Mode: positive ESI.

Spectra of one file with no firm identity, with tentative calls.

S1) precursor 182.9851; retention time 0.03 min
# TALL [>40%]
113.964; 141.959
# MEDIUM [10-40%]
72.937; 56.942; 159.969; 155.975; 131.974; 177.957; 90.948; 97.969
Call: Likely inorganic or metal-containing ion.

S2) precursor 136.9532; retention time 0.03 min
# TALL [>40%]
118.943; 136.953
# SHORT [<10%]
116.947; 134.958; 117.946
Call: Best ion formula, uncertain: C2H4Cl2NaO+.
Structure candidates for C2H4Cl2O [M+Na]+, most likely first: 2,2-dichloroethanol, OCC(Cl)Cl: 0.16 | other: 0.84

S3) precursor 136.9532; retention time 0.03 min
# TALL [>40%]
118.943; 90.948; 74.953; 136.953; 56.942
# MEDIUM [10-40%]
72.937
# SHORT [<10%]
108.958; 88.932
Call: Best ion formula, uncertain: C2H4Cl2NaO+. May be an in-source fragment.

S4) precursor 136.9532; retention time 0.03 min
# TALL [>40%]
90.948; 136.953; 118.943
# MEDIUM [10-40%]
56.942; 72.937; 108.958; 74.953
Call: Likely inorganic or metal-containing ion.

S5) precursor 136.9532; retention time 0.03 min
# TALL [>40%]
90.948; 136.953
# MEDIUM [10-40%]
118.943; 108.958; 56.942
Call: Best ion formula, uncertain: C2H4Cl2NaO+. May be an in-source fragment.

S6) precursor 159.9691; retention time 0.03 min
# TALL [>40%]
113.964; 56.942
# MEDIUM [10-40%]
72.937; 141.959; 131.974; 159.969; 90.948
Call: Likely inorganic or metal-containing ion.

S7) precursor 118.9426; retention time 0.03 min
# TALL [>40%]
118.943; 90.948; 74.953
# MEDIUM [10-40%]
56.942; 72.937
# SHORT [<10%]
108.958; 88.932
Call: Best ion formula, uncertain: C2H2Cl2Na+. May be an in-source fragment.

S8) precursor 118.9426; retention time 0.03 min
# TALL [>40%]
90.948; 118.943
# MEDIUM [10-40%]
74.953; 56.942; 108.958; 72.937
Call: Likely inorganic or metal-containing ion.

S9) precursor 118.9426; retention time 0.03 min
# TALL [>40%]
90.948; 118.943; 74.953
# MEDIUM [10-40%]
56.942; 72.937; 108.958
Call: Likely inorganic or metal-containing ion.

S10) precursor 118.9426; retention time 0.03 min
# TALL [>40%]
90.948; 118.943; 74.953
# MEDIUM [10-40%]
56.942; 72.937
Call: Likely inorganic or metal-containing ion.

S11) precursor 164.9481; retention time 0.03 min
# TALL [>40%]
164.948 [C3H4Cl2NaO2+ precursor]; 118.943; 146.938 [C3H2Cl2NaO+ loss of H2O]; 136.953 [C2H4Cl2NaO+ loss of CO]; 74.953
Call: C3H4Cl2NaO2+; most likely C3H4Cl2O2 as [M+Na]+. No structure assigned.
Structure candidates for C3H4Cl2O2 [M+Na]+, most likely first: Dalapon, CC(Cl)(Cl)C(=O)O: 0.38 | other: 0.62

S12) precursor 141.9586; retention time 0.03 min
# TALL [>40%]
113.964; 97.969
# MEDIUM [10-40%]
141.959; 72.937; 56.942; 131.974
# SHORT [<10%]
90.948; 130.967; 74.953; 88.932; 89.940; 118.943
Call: Likely inorganic or metal-containing ion.

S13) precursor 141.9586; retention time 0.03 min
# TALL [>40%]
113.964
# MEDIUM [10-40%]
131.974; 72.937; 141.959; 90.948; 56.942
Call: Likely inorganic or metal-containing ion.

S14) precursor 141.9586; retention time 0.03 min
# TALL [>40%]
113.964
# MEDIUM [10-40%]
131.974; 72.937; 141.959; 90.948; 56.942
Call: Likely inorganic or metal-containing ion.

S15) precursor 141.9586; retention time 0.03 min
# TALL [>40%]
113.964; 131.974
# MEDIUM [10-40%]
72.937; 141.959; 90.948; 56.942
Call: Likely inorganic or metal-containing ion.

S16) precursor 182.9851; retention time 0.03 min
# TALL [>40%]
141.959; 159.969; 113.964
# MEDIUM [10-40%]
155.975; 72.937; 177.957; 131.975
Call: Likely inorganic or metal-containing ion.

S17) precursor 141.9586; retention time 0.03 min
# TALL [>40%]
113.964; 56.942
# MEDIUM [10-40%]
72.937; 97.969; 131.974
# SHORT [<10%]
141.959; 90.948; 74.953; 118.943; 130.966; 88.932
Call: Likely inorganic or metal-containing ion.

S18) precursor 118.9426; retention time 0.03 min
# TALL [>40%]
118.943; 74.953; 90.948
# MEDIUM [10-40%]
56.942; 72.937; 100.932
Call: Best ion formula, uncertain: C2H2Cl2Na+. May be an in-source fragment.

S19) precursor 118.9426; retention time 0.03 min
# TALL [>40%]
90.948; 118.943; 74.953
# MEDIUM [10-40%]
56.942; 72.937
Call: Likely inorganic or metal-containing ion.
